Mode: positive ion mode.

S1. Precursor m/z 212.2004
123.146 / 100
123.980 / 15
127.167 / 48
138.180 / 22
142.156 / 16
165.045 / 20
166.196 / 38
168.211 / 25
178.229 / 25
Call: Tentative composition C13H26NO+. Much of the strong signal is not assigned to this ion. tR 5.0 min.

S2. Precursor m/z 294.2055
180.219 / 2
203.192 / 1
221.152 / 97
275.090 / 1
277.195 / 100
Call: Tentative composition C17H28NO3+. Much of the strong signal is not assigned to this ion. tR 5.2 min.

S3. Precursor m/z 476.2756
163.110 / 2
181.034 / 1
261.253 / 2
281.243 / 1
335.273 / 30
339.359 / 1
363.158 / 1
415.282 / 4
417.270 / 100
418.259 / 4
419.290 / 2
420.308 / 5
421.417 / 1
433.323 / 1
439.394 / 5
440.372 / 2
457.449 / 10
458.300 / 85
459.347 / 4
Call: Ion formula C23H43NO7P+; adduct and structure open. This scan alone may not settle the call. tR 6.5 min.

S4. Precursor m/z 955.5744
337.224 / 13 "C15H34N2O4P+"
417.230 / 1
460.309 / 16 "C24H48NO3P2+"
477.455 / 2
478.315 / 100 "C27H44NO6+"
852.629 / 1
894.521 / 4
937.803 / 2
Call: A weak lead: LPE 18:2, C23H44NO7P, [2M+H]+. Another ion of the same compound would help confirm this. (p = 0.68). tR 7.1 min.

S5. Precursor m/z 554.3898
170.082 / 2
181.204 / 1
283.218 / 2
295.728 / 2
313.150 / 2
317.270 / 2
326.202 / 5
327.175 / 1
377.286 / 2
384.942 / 2
393.366 / 2
411.351 / 4
413.398 / 22
420.373 / 2
434.162 / 6
437.109 / 2
465.163 / 2
469.340 / 2
470.697 / 3
494.566 / 8
495.395 / 11
496.377 / 100 "C25H55NO6P+ (CH2N2O lost)"
497.209 / 3
498.321 / 3
508.543 / 2
510.272 / 2
519.421 / 3
524.297 / 2
526.681 / 1
531.366 / 2
535.133 / 5
536.410 / 19
537.387 / 16
546.281 / 6
548.533 / 3
554.382 / 23
Call: Tentative composition C26H57N3O7P+. This scan alone may not settle the call. (p = 0.71). tR 7.3 min.

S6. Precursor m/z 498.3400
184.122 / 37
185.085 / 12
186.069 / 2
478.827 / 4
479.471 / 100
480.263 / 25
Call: Tentative composition C27H48NO7+. Much of the strong signal is not assigned to this ion. tR 7.4 min.

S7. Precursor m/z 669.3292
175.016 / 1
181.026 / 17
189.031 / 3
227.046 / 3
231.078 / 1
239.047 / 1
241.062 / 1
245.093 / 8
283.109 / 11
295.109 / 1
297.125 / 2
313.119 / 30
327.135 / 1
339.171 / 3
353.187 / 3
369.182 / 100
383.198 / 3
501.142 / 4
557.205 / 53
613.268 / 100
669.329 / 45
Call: Losses from the precursor: C4H8 to 613.268. Tentative formulas, best first: C41H46N2NaO5+ (100% of fragment height). tR 8.2 min.

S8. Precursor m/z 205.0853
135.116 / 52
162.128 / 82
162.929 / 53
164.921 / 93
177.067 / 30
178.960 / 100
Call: Likely inorganic or metal-containing ion. (p = 0.80). tR 8.4 min.

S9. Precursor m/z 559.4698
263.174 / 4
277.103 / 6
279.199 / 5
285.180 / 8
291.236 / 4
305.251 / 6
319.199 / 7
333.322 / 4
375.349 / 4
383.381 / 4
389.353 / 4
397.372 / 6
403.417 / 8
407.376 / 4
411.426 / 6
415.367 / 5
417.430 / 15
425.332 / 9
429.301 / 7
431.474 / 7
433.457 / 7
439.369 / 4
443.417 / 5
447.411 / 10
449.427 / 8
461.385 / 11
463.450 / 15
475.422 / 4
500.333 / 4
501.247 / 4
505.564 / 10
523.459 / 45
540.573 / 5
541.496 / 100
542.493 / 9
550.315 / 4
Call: Tentative composition C36H63O4+. This scan alone may not settle the call. Much of the strong signal is not assigned to this ion. tR 8.6 min.

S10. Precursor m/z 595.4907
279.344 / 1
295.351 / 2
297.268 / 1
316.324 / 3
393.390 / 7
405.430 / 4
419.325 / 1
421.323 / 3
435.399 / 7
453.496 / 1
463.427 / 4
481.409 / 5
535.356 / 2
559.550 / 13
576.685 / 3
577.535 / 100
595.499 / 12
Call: Tentative composition C36H67O6+. This scan alone may not settle the call. Much of the strong signal is not assigned to this ion. tR 8.6 min.

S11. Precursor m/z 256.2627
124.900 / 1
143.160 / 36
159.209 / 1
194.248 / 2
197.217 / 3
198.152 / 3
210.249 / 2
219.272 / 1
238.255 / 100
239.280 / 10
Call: Tentative composition C16H34NO+. tR 8.9 min.

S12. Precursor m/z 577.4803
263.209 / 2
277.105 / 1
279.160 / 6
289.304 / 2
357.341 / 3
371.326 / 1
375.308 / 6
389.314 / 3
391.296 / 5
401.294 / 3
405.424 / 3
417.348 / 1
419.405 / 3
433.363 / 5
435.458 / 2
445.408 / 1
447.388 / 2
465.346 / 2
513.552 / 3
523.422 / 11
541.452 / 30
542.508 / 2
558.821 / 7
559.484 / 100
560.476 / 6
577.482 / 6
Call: Ion formula C36H65O5+; adduct and structure open. This scan alone may not settle the call. Much of the strong signal is not assigned to this ion. tR 9.0 min.

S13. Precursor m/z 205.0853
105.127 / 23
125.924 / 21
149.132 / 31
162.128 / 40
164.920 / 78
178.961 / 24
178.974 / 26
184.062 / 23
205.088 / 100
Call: Tentative composition C12H13O3+. This scan alone may not settle the call. tR 9.5 min.

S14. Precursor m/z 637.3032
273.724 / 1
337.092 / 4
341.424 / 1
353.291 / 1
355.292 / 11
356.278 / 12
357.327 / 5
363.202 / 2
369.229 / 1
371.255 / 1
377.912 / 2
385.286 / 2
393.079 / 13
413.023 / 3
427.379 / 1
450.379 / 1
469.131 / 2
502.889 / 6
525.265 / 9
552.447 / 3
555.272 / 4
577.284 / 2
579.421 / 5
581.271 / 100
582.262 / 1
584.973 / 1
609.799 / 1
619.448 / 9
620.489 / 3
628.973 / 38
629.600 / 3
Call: Tentative composition C33H51O8P2+. This scan alone may not settle the call. Much of the strong signal is not assigned to this ion. tR 9.6 min.

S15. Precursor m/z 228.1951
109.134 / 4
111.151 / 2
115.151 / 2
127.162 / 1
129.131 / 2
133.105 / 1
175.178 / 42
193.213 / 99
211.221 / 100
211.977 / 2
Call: Ion formula C13H26NO2+; adduct and structure open. This scan alone may not settle the call. Much of the strong signal is not assigned to this ion. tR 9.7 min.

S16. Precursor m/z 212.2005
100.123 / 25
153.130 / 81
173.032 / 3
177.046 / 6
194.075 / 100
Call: Tentative composition C13H26NO+. Much of the strong signal is not assigned to this ion. tR 10.1 min.

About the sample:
Organism or sample type: Homo sapiens
Instrument: LTQ Velos ETD
Method: LC-MS/MS lipidomics positive mode
Clinical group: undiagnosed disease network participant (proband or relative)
Material: blood plasma
Project: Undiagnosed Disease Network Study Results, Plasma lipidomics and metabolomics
